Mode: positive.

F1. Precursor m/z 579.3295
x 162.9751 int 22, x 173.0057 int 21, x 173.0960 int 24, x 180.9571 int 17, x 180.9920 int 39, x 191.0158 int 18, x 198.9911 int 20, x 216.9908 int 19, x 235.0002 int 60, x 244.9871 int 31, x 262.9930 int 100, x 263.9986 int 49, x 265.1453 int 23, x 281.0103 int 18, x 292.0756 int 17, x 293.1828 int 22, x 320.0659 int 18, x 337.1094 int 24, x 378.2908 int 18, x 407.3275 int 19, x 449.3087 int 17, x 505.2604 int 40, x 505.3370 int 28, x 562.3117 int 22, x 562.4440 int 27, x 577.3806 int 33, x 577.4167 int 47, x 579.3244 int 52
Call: No confident match or formula. tR 7.4 min.

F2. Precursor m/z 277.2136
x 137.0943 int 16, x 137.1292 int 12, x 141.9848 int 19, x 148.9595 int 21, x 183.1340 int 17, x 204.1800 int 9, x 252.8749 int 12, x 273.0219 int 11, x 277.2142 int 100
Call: Ion formula C16H30NaO2+; adduct and structure open. This ion alone may not settle the call. tR 7.2 min.

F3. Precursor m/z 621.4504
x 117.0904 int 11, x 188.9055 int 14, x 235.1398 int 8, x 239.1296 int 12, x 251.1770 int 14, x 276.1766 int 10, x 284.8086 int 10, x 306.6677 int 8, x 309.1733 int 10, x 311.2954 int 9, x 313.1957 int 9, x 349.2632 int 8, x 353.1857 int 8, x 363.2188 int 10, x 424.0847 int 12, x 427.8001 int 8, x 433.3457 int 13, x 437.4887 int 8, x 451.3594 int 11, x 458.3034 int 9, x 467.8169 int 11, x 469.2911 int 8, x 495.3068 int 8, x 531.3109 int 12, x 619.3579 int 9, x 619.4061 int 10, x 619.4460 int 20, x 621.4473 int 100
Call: Best ion formula, uncertain: C38H62NaO5+. This ion alone may not settle the call. tR 9.2 min.

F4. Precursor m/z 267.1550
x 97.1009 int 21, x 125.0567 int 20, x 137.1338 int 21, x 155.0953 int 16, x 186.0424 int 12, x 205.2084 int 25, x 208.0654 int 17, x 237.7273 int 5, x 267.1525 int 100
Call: By mass alone: 137.1338 C10H17+, 97.1009 C7H13+. tR 7.1 min.

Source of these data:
MS platform: maXis
Run type: blank
Method: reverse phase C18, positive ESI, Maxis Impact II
Data set: Lululemon clothes study
Repository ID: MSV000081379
